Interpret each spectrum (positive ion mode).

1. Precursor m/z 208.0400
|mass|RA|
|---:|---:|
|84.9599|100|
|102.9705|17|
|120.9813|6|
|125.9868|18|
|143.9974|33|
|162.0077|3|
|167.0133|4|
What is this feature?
Reads as calcium adduct ion (CaC7H10N3O2+). RT = 2.9 min

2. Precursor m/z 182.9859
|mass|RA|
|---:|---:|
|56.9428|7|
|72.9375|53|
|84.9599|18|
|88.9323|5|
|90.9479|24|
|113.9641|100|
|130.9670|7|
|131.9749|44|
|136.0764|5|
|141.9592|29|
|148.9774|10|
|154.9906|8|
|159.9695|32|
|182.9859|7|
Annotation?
Likely inorganic or metal-containing ion. RT = 2.8 min

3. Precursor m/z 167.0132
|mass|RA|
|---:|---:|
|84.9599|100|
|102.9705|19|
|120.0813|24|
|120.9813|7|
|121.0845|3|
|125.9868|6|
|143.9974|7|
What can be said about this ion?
Reads as calcium adduct ion (CaC5H7N2O2+). RT = 3.0 min

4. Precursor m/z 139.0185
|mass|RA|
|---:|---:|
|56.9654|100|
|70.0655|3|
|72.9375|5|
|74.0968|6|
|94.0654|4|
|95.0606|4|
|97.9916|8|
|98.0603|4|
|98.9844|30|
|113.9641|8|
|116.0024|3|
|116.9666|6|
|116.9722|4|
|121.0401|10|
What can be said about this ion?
Likely inorganic or metal-containing ion. A better scan would help confirm this. RT = 3.0 min

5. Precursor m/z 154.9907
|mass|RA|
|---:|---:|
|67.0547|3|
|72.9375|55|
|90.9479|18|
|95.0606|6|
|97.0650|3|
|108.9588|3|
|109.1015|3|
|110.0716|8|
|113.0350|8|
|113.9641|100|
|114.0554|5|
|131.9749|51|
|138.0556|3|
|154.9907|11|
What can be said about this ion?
Likely inorganic or metal-containing ion. RT = 3.1 min

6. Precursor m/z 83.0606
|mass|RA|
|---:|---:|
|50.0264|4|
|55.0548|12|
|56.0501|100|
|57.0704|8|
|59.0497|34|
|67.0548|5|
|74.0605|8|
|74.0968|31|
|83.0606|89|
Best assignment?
Tentatively Fomepizole, Cc1cn[nH]c1 (C4H6N2, [M+H]+). RT = 3.0 min.
Structure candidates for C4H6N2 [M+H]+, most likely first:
- Fomepizole, Cc1cn[nH]c1 62%
- 4-methylimidazole, Cc1cnc[nH]1 6%
- something else 32%
Peaks:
- m/z 56.0501 C3H6N+
- m/z 83.0606 C4H7N2+ (precursor)

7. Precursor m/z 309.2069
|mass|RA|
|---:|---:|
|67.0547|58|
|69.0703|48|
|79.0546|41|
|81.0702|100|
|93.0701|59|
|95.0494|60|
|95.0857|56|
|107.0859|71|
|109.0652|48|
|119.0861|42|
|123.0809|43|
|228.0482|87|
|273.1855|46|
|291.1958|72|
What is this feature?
Mass differences fit H2O to 291.1958, 2 H2O to 273.1855. Small ions: 123.0809 C8H11O+, 119.0861 C9H11+, 109.0652 C7H9O+, 107.0859 C8H11+, 95.0857 C7H11+, 95.0494 C6H7O+, 93.0701 C7H9+, 81.0702 C6H9+, 79.0546 C6H7+, 69.0703 C5H9+, 67.0547 C5H7+. RT = 2.8 min

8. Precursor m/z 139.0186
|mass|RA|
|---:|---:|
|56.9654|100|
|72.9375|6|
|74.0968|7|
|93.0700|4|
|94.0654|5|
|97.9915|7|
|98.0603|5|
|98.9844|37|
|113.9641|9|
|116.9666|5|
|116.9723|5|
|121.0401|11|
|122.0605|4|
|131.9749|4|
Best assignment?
Likely inorganic or metal-containing ion. A better scan would help confirm this. RT = 2.8 min

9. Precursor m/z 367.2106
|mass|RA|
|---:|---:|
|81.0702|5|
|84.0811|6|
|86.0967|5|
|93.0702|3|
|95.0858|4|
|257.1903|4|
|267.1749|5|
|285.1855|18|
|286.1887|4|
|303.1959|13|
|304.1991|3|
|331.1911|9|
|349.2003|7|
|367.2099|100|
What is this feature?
Mass differences fit H2O to 349.2003, 2 H2O to 331.1911, CH2O2 + H2O to 303.1959. Small ions: 95.0858 C7H11+, 93.0702 C7H9+, 86.0967 C5H12N+, 84.0811 C5H10N+, 81.0702 C6H9+. RT = 2.9 min

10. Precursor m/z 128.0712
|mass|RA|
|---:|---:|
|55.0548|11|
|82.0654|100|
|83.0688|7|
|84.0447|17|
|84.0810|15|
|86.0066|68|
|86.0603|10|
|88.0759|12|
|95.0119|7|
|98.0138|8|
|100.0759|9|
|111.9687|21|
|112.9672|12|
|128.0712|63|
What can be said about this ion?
Best ion formula, uncertain: C6H10NO2+. RT = 2.8 min.
Peaks:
- m/z 55.0548 C4H7+
- m/z 82.0654 C5H8N+
- m/z 84.0447 C4H6NO+
- m/z 84.0810 C5H10N+
- m/z 86.0603 C4H8NO+
- m/z 100.0759 C5H10NO+
- m/z 128.0712 C6H10NO2+ (precursor)

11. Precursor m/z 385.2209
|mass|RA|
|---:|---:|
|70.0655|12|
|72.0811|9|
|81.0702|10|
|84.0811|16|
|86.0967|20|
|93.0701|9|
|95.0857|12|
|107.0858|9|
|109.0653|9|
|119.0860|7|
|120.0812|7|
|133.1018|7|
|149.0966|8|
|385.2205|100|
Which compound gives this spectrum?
Small ions: 149.0966 C10H13O+, 133.1018 C10H13+, 120.0812 C8H10N+, 119.0860 C9H11+, 109.0653 C7H9O+, 107.0858 C8H11+, 95.0857 C7H11+, 93.0701 C7H9+, 86.0967 C5H12N+, 84.0811 C5H10N+, 81.0702 C6H9+, 72.0811 C4H10N+, 70.0655 C4H8N+. RT = 2.9 min

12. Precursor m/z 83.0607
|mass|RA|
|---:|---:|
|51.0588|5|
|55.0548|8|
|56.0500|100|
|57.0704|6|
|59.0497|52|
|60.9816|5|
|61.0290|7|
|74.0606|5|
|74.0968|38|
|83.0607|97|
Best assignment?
Tentatively Fomepizole, Cc1cn[nH]c1 (C4H6N2, [M+H]+). Likely class: Azoles. RT = 2.8 min.
Structure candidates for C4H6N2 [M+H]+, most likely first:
- Fomepizole, Cc1cn[nH]c1 63%
- 4-methylimidazole, Cc1cnc[nH]1 6%
- something else 31%
Peaks:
- m/z 56.0500 C3H6N+
- m/z 83.0607 C4H7N2+ (precursor)

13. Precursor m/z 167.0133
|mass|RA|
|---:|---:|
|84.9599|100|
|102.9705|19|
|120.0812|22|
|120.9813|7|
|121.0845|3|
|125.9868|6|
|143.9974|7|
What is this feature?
Reads as calcium adduct ion (CaC5H7N2O2+). RT = 2.8 min

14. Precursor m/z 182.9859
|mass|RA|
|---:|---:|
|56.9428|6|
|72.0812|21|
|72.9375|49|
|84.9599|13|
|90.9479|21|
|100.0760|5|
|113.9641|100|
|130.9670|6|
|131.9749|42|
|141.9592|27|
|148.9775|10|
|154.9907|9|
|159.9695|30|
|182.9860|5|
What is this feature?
Likely inorganic or metal-containing ion. RT = 2.9 min

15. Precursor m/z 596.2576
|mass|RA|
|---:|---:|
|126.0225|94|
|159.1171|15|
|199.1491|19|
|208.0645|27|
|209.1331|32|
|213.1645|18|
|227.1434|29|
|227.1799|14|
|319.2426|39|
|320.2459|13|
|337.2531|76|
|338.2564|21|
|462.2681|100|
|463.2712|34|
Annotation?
Composition C26H46NO10S2+; not identified further. RT = 3.1 min.
Peaks:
- m/z 126.0225 C2H8NO3S+
- m/z 159.1171 C12H15+
- m/z 199.1491 C15H19+
- m/z 208.0645 C7H14NO4S+
- m/z 209.1331 C16H17+
- m/z 213.1645 C16H21+
- m/z 227.1434 C16H19O+
- m/z 227.1799 C17H23+
- m/z 319.2426 C24H31+
- m/z 337.2531 C24H33O+

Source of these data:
Species: Mus musculus
Mass spectrometer: Q-Exactive
This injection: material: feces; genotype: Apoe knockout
Dataset: ApoEKO IHC mousegut
